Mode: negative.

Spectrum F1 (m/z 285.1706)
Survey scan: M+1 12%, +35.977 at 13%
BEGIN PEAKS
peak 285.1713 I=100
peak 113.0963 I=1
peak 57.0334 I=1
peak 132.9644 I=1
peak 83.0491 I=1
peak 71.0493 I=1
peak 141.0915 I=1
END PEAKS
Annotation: Ion formula probably C15H25O5-. Retention time: 251 s.

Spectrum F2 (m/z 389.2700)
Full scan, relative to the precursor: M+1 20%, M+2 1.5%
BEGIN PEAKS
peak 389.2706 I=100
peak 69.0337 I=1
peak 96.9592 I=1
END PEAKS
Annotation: Ion formula probably C24H37O4-. A better scan would help confirm this. Retention time: 186 s.
Peak formulas, by exact mass: 389.2706 C24H37O4- precursor; 69.0337 C4H5O-
Chance of each structure for C24H38O4 [M-H]-: 0.18 3alpha,12alpha-Dihydroxy-5beta-chol-22-en-24-oic Acid, CC(C=CC(=O)O)C1CCC2C3CCC4CC(O)CCC4(C)C3CC(O)C12C; 0.04 7alpha-hydroxy-3-oxo-5beta-cholan-24-oate, CC(CCC(=O)O)C1CCC2C3C(O)CC4CC(=O)CCC4(C)C3CCC12C; 0.04 12alpha-hydroxy-3-oxo-5beta-cholan-24-oate, CC(CCC(=O)O)C1CCC2C3CCC4CC(=O)CCC4(C)C3CC(O)C12C; 0.03 3alpha,7beta-Dihydroxy-5beta-chol-22-en-24-oic Acid, CC(C=CC(=O)O)C1CCC2C3C(O)CC4CC(O)CCC4(C)C3CCC12C; 0.71 other

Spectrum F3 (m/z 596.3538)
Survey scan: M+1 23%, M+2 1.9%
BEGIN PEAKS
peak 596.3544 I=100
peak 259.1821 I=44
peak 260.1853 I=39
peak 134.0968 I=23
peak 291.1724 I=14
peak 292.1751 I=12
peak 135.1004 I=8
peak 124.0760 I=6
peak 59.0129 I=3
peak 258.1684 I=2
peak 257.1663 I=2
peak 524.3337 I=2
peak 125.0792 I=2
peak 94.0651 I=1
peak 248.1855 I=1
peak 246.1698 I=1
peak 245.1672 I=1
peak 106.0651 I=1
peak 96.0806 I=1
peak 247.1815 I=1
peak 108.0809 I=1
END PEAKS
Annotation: [M-H]- of C33H48N4O6; best candidate, uncertain: Stercobilinogen, CCC1C(=O)NC(Cc2[nH]c(Cc3[nH]c(CC4NC(=O)C(C)C4CC)c(C)c3CCC(=O)O)c(CCC(=O)O)c2C)C1C. Likely class: Tetrapyrroles and derivatives. What was isolated is the M+1 isotope of that ion. Retention time: 206 s.

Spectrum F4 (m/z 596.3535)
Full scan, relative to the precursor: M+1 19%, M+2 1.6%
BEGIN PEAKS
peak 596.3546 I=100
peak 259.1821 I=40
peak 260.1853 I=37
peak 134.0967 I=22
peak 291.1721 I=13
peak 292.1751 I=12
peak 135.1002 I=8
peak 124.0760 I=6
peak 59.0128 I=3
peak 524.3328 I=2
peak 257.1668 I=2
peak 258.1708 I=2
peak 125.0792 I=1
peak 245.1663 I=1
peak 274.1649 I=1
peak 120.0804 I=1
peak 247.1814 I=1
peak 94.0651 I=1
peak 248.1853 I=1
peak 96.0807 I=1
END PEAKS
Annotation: [M-H]- of C33H48N4O6; best candidate, uncertain: Stercobilinogen, CCC1C(=O)NC(Cc2[nH]c(Cc3[nH]c(CC4NC(=O)C(C)C4CC)c(C)c3CCC(=O)O)c(CCC(=O)O)c2C)C1C. Likely class: Tetrapyrroles and derivatives. What was isolated is the M+1 isotope of that ion. Retention time: 204 s.

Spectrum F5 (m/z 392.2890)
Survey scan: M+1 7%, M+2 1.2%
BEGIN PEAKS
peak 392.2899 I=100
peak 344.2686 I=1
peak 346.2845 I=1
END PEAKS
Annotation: Ion formula probably C24H39O4-. What was isolated is the M+1 isotope of that ion. Retention time: 198 s.

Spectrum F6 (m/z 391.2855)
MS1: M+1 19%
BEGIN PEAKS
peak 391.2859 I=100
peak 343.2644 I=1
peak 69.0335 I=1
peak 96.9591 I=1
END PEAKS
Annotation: The ion is C24H39O4-. A better scan would help confirm this. Retention time: 193 s.

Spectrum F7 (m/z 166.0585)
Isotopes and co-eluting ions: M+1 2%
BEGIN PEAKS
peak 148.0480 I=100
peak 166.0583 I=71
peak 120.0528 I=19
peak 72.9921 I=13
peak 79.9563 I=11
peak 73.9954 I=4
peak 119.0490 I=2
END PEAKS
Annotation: Losses from the precursor: H2O to 148.0480, CH2O2 to 120.0528. Retention time: 220 s.

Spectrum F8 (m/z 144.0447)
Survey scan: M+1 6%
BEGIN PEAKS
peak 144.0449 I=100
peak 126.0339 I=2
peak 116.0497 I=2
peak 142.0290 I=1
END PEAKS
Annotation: The ion is C9H6NO-. A better scan would help confirm this. Retention time: 224 s.

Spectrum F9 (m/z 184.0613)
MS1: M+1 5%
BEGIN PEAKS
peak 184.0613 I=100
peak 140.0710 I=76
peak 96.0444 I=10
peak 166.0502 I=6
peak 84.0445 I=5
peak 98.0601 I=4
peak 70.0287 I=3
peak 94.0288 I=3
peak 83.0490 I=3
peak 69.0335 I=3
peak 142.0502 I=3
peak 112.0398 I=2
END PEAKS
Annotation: Losses from the precursor: CO2 to 140.0710. Ranked ion formulas (unconfirmed): C8H10NO4- 0.97. Under C8H10NO4-: peaks explained: 166.0502 C8H8NO3-, 140.0710 C7H10NO2-, 84.0445 C4H6NO-. Retention time: 295 s.

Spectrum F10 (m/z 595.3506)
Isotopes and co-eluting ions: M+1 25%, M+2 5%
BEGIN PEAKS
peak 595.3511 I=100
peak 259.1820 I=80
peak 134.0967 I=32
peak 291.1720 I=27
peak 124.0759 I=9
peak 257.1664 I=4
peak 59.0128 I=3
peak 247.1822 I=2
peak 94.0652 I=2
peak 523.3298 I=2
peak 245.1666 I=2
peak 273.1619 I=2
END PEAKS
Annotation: Likely Stercobilinogen, CCC1C(=O)NC(Cc2[nH]c(Cc3[nH]c(CC4NC(=O)C(C)C4CC)c(C)c3CCC(=O)O)c(CCC(=O)O)c2C)C1C (C33H48N4O6, [M-H]-). Likely class: Tetrapyrroles and derivatives. Retention time: 198 s.
Peak formulas, by exact mass: 595.3511 C33H47N4O6- precursor; 291.1720 C16H23N2O3-; 259.1820 C16H23N2O-; 257.1664 C16H21N2O-; 134.0967 C9H12N-
Chance of each structure for C33H48N4O6 [M-H]-: 0.73 Stercobilinogen, CCC1C(=O)NC(Cc2[nH]c(Cc3[nH]c(CC4NC(=O)C(C)C4CC)c(C)c3CCC(=O)O)c(CCC(=O)O)c2C)C1C; 0.27 other

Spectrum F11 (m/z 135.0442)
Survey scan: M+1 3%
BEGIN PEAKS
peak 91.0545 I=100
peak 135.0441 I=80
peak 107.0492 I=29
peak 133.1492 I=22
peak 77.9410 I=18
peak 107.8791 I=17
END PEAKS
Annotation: Losses from the precursor: CO to 107.0492, CO2 to 91.0545. Retention time: 234 s.

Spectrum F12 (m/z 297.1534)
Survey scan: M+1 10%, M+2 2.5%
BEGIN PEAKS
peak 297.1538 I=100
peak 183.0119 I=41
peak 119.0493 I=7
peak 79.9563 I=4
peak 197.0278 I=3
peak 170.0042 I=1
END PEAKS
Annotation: [M-H]- of C16H26O3S; a weak lead is 4-decan-3-ylbenzenesulfonic acid, CCCCCCCC(CC)c1ccc(S(=O)(=O)O)cc1 or something close to it. Likely class: Benzene and substituted derivatives. Retention time: 166 s.
Peak formulas, by exact mass: 297.1538 C16H25O3S- precursor; 197.0278 C9H9O3S- loss of C7H16; 183.0119 C8H7O3S- loss of C8H18
Chance of each structure for C16H26O3S [M-H]-: 0.26 4-decan-3-ylbenzenesulfonic acid, CCCCCCCC(CC)c1ccc(S(=O)(=O)O)cc1; 0.13 4-decan-5-ylbenzenesulfonic acid, CCCCCC(CCCC)c1ccc(S(=O)(=O)O)cc1; 0.10 C10-LAS, CCCCCCC(CCC)c1ccc(S(=O)(=O)O)cc1; 0.09 4-decan-2-ylbenzenesulfonic acid, CCCCCCCCC(C)c1ccc(S(=O)(=O)O)cc1; 0.42 other

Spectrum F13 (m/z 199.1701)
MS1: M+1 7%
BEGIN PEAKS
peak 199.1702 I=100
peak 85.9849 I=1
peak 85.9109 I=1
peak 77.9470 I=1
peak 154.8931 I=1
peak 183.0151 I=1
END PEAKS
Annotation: Ion formula probably C12H23O2-. Retention time: 172 s.

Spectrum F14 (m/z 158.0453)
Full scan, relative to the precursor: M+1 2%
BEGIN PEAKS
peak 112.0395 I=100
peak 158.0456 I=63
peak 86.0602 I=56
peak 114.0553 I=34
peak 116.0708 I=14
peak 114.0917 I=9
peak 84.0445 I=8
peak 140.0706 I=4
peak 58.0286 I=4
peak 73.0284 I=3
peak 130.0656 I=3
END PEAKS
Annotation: Ion formula probably C6H8NO4-. This spectrum alone may not be enough to confirm it. Retention time: 347 s.
Peak formulas, by exact mass: 158.0456 C6H8NO4- precursor; 114.0553 C5H8NO2- loss of CO2; 112.0395 C5H6NO2- loss of CH2O2

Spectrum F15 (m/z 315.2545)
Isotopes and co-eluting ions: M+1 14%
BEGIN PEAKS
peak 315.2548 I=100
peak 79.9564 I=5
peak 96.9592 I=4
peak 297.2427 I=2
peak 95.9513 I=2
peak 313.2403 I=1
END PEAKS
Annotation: The ion is C18H35O4-. A better scan would help confirm this. Retention time: 181 s.

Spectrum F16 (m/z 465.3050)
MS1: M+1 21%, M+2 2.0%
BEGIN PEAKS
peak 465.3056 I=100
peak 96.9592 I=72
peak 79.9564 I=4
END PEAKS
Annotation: [M-H]- of C27H46O4S; best candidate, uncertain: cholesterol sulfate, CC(C)CCCC(C)C1CCC2C3CC=C4CC(OS(=O)(=O)O)CCC4(C)C3CCC12C. Likely class: Steroids and steroid derivatives. Retention time: 161 s.
Peak formulas, by exact mass: 465.3056 C27H45O4S- precursor; 96.9592 HO4S-
Chance of each structure for C27H46O4S [M-H]-: 0.52 cholesterol sulfate, CC(C)CCCC(C)C1CCC2C3CC=C4CC(OS(=O)(=O)O)CCC4(C)C3CCC12C; 0.48 other

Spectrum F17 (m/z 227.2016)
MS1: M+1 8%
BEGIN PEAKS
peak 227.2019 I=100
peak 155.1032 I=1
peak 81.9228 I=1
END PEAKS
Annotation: Ion formula probably C14H27O2-. A better scan would help confirm this. Retention time: 172 s.

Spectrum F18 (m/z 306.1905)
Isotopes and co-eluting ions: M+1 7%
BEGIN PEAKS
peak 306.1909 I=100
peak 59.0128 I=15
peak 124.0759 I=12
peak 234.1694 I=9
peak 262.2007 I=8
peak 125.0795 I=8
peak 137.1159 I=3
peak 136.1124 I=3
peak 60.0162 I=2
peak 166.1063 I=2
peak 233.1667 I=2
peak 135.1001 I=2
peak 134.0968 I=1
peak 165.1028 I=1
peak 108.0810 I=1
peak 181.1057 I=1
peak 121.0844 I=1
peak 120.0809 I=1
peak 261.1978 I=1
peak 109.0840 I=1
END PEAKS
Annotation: The ion is C17H25N2O3-. What was isolated is the M+1 isotope of that ion. Retention time: 204 s.

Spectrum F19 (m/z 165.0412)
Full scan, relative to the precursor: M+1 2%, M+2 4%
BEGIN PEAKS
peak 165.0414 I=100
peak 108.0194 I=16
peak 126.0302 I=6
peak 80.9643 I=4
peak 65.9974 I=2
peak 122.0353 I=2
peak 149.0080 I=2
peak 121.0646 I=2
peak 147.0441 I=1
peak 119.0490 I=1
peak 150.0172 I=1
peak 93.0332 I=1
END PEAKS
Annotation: [M-H]- of C6H6N4O2; a weak lead is 1-Methylxanthine, Cn1c(=O)[nH]c2nc[nH]c2c1=O or something close to it. Retention time: 351 s.
Peak formulas, by exact mass: 165.0414 C6H5N4O2- precursor; 126.0302 C4H4N3O2- loss of C2HN; 122.0353 C5H4N3O- loss of HNCO; 108.0194 C4H2N3O- loss of C2H3NO
Chance of each structure for C6H6N4O2 [M-H]-: 0.30 1-Methylxanthine, Cn1c(=O)[nH]c2nc[nH]c2c1=O; 0.70 other

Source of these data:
Organism: Homo sapiens
Mass spectrometer: Thermo Q Exactive HF hybrid Orbitrap
Preparation in this study: Stool polar metabolite extraction at 10 mg/mL; HILIC (SeQuant ZIC-pHILIC) LC-MS/MS on Thermo Q Exactive HF with data-dependent acquisition.
Study design: Global polar stool metabolomics in children at high risk of peanut allergy, comparing those who developed peanut allergy with those who stayed tolerant. Stool was sampled in infancy and again in mid-childhood from the same children.
Clinical group: not peanut allergic (tolerant)
Material: feces
Sample: chromatography: HILIC; SeQuant ZIC-pHILIC (150 x 2.1 mm,5um); allergic infant: Tolerant 8 yrs
Study: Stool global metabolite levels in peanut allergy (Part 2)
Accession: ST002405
